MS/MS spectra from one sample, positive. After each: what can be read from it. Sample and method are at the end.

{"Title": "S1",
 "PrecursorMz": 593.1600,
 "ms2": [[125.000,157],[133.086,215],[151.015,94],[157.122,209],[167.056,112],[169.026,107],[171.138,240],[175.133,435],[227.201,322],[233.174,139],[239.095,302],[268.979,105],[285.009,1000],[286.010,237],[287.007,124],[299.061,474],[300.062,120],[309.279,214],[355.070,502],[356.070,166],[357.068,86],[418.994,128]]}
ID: Reads as siloxane background ion. This scan alone may not settle the call. (p = 0.93). Elutes at 2188 s.

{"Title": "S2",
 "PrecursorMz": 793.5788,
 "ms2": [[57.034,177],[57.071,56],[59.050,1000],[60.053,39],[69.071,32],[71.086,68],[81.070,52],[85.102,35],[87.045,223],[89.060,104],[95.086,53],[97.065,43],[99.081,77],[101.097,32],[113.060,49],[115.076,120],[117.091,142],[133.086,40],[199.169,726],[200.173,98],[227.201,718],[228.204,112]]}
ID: Low-mass fragments fit 117.091 C6H13O2+, 115.076 C6H11O2+, 99.081 C6H11O+, 95.086 C7H11+, 89.060 C4H9O2+, 87.045 C4H7O2+, 81.070 C6H9+, 71.086 C5H11+, 59.050 C3H7O+, 57.071 C4H9+. No confident formula. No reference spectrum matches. Elutes at 2188 s.

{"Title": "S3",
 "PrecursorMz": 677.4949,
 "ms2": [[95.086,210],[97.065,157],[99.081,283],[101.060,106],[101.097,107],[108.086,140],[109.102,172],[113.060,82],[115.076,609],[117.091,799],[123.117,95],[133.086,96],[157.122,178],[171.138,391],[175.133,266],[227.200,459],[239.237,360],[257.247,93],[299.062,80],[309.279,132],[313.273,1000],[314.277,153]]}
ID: Low-mass fragments fit 123.117 C9H15+, 117.091 C6H13O2+, 115.076 C6H11O2+, 113.060 C6H9O2+, 109.102 C8H13+, 101.097 C6H13O+, 101.060 C5H9O2+, 99.081 C6H11O+, 97.065 C6H9O+, 95.086 C7H11+. No confident formula. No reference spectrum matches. Elutes at 2189 s.

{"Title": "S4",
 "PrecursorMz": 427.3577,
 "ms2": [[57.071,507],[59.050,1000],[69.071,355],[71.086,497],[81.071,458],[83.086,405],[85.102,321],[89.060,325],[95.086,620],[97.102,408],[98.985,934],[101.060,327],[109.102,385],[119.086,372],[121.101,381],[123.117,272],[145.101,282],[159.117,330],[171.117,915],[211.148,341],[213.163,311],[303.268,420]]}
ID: Low-mass fragments fit 145.101 C11H13+, 123.117 C9H15+, 121.101 C9H13+, 119.086 C9H11+, 109.102 C8H13+, 101.060 C5H9O2+, 97.102 C7H13+, 95.086 C7H11+, 89.060 C4H9O2+, 85.102 C6H13+, 83.086 C6H11+, 81.071 C6H9+, 71.086 C5H11+, 69.071 C5H9+, 59.050 C3H7O+. Possible markers: 89.060 (polyethylene glycol unit). No confident formula. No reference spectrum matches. Elutes at 2189 s.

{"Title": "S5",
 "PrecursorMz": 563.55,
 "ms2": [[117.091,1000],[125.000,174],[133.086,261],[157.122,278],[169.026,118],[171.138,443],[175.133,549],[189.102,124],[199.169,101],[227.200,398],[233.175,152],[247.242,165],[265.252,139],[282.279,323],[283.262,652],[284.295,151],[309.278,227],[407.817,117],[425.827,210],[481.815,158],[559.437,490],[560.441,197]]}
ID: Low-mass fragments fit 117.091 C6H13O2+. No confident formula. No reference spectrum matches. Elutes at 2189 s.

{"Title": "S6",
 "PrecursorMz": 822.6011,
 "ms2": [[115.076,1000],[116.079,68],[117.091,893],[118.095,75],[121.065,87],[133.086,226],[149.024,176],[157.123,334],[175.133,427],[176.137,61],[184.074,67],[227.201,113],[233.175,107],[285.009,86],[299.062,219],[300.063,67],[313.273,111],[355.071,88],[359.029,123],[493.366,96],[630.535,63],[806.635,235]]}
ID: Low-mass fragments fit 121.065 C8H9O+, 117.091 C6H13O2+, 115.076 C6H11O2+. No confident formula. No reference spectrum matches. Elutes at 2190 s.

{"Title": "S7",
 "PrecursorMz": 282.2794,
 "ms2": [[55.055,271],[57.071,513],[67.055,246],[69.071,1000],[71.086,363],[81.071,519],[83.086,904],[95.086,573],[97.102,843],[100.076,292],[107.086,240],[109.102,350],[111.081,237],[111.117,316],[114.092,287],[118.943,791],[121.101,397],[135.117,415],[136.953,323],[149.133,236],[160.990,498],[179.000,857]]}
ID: Low-mass fragments fit 114.092 C6H12NO+, 111.117 C8H15+, 111.081 C7H11O+, 109.102 C8H13+, 100.076 C5H10NO+, 97.102 C7H13+, 95.086 C7H11+, 83.086 C6H11+, 81.071 C6H9+, 71.086 C5H11+, 69.071 C5H9+, 67.055 C5H7+. No confident formula. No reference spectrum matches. Elutes at 2190 s.

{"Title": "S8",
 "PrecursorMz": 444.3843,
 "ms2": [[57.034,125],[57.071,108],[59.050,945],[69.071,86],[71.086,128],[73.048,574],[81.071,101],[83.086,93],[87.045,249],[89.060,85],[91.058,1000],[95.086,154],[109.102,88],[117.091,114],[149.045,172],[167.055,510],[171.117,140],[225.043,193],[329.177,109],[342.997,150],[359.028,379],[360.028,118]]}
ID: Low-mass fragments fit 117.091 C6H13O2+, 109.102 C8H13+, 95.086 C7H11+, 89.060 C4H9O2+, 87.045 C4H7O2+, 83.086 C6H11+, 81.071 C6H9+, 71.086 C5H11+, 69.071 C5H9+, 59.050 C3H7O+. No confident formula. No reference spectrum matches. Elutes at 2191 s.

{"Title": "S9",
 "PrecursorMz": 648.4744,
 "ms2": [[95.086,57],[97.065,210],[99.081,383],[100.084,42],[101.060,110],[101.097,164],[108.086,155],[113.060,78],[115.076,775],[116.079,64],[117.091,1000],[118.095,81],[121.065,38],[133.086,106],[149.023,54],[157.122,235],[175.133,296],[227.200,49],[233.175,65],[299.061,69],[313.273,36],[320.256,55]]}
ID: Low-mass fragments fit 117.091 C6H13O2+, 115.076 C6H11O2+, 113.060 C6H9O2+, 101.097 C6H13O+, 101.060 C5H9O2+, 99.081 C6H11O+, 97.065 C6H9O+, 95.086 C7H11+. No confident formula. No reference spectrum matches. Elutes at 2192 s.

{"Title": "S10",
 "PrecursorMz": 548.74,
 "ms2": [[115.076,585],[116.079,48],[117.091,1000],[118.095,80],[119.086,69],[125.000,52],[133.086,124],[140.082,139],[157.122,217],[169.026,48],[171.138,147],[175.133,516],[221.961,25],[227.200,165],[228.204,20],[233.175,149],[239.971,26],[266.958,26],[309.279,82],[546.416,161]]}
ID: Low-mass fragments fit 119.086 C9H11+, 117.091 C6H13O2+, 115.076 C6H11O2+. No confident formula. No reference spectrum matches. Elutes at 2192 s.

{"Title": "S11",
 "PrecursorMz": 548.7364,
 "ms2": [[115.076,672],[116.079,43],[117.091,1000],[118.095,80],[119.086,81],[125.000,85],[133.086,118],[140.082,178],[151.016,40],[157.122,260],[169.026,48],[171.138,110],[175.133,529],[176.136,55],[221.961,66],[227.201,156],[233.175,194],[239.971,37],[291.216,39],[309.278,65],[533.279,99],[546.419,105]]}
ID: Low-mass fragments fit 119.086 C9H11+, 117.091 C6H13O2+, 115.076 C6H11O2+. No confident formula. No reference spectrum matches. Elutes at 2192 s.

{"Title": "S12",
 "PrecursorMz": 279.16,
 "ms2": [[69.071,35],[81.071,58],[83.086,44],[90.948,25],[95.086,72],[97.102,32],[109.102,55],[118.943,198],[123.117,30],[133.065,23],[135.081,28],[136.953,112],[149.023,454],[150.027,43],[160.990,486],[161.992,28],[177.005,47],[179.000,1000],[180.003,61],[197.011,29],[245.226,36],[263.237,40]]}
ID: Low-mass fragments fit 109.102 C8H13+, 95.086 C7H11+, 81.071 C6H9+. No confident formula. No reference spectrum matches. Elutes at 2193 s.

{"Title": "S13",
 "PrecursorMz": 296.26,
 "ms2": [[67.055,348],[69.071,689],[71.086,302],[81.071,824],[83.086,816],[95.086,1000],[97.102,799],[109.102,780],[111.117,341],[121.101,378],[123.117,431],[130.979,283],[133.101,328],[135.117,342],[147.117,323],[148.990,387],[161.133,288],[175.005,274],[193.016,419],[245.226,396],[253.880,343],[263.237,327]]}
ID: Low-mass fragments fit 135.117 C10H15+, 123.117 C9H15+, 121.101 C9H13+, 111.117 C8H15+, 109.102 C8H13+, 97.102 C7H13+, 95.086 C7H11+, 83.086 C6H11+, 81.071 C6H9+, 71.086 C5H11+, 69.071 C5H9+, 67.055 C5H7+. No confident formula. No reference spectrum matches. Elutes at 2193 s.

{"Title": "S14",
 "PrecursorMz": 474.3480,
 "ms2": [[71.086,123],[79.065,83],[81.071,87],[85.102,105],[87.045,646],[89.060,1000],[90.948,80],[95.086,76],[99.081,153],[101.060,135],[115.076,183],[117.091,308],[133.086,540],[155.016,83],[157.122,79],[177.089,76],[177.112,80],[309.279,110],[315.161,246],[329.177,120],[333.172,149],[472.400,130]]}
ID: Low-mass fragments fit 117.091 C6H13O2+, 115.076 C6H11O2+, 101.060 C5H9O2+, 99.081 C6H11O+, 95.086 C7H11+, 89.060 C4H9O2+, 87.045 C4H7O2+, 85.102 C6H13+, 81.071 C6H9+, 71.086 C5H11+. Possible markers: 89.060 (polyethylene glycol unit). No confident formula. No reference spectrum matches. Elutes at 2193 s.

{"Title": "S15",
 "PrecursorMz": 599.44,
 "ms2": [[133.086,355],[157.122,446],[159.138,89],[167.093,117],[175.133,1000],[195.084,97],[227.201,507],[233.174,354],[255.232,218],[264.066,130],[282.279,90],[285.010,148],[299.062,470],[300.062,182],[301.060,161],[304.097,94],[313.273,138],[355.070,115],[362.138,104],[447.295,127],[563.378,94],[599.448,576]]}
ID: Low-mass fragments fit 167.093 C7H11N4O+. No confident formula. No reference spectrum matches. Elutes at 2193 s.

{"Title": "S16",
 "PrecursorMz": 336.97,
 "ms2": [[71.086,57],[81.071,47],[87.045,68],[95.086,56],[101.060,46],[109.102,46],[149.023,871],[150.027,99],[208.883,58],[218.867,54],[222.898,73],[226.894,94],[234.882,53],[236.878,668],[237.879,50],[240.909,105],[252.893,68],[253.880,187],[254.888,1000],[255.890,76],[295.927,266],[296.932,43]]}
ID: Low-mass fragments fit 95.086 C7H11+, 87.045 C4H7O2+, 71.086 C5H11+. No confident formula. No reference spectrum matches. Elutes at 2193 s.

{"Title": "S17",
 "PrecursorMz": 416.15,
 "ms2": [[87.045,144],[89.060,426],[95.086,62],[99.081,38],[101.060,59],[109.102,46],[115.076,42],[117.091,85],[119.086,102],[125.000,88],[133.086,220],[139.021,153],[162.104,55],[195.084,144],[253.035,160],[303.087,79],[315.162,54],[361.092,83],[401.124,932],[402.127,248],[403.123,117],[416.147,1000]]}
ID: Low-mass fragments fit 119.086 C9H11+, 117.091 C6H13O2+, 101.060 C5H9O2+, 95.086 C7H11+, 89.060 C4H9O2+, 87.045 C4H7O2+. Possible markers: 89.060 (polyethylene glycol unit). No confident formula. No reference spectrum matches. Elutes at 2194 s.

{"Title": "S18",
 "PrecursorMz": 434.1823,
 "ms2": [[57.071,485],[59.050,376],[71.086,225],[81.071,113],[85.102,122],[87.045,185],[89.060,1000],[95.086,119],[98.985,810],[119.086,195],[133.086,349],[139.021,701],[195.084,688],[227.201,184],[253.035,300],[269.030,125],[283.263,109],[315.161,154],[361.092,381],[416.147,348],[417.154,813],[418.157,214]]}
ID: Low-mass fragments fit 119.086 C9H11+, 95.086 C7H11+, 89.060 C4H9O2+, 87.045 C4H7O2+, 85.102 C6H13+, 81.071 C6H9+, 71.086 C5H11+. Possible markers: 89.060 (polyethylene glycol unit). No confident formula. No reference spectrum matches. Elutes at 2194 s.

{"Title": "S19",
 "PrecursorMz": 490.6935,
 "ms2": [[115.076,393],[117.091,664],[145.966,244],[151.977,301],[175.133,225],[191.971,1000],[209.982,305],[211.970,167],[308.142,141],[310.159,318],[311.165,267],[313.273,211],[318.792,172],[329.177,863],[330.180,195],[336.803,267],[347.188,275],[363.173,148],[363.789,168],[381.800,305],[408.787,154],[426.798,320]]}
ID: Low-mass fragments fit 117.091 C6H13O2+, 115.076 C6H11O2+. No confident formula. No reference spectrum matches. Elutes at 2194 s.

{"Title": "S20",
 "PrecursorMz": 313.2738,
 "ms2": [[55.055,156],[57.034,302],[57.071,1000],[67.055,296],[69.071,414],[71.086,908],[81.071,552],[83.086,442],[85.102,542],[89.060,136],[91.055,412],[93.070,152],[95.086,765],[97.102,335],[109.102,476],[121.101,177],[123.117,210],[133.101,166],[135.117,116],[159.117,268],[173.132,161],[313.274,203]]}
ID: Low-mass fragments fit 123.117 C9H15+, 109.102 C8H13+, 97.102 C7H13+, 95.086 C7H11+, 93.070 C7H9+, 91.055 C7H7+, 89.060 C4H9O2+, 85.102 C6H13+, 83.086 C6H11+, 81.071 C6H9+, 71.086 C5H11+, 69.071 C5H9+, 67.055 C5H7+, 57.034 C3H5O+. Possible markers: 91.055 (benzyl or tropylium). No confident formula. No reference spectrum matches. Elutes at 2195 s.

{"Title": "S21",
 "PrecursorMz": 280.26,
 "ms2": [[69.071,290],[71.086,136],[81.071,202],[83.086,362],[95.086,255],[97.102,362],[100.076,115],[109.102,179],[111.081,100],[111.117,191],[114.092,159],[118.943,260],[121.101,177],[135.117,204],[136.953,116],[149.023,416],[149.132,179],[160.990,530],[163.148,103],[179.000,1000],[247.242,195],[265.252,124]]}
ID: Low-mass fragments fit 71.086 C5H11+, 69.071 C5H9+. No confident formula. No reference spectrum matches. Elutes at 2195 s.

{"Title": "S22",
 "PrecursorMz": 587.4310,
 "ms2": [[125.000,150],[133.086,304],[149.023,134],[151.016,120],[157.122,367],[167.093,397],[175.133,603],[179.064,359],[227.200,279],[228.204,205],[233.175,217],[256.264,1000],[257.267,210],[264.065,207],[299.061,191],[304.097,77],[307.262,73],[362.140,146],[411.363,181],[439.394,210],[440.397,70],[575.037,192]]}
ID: No confident formula. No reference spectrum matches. Elutes at 2195 s.

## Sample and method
Source: Theonella swinhoei
Instrument: Q Exactive
Material: whole sponge
Strain: yellow chemotype
Data set: Theonella swinhoei (yellow chemotype) and Entotheonella enriched cell fractions
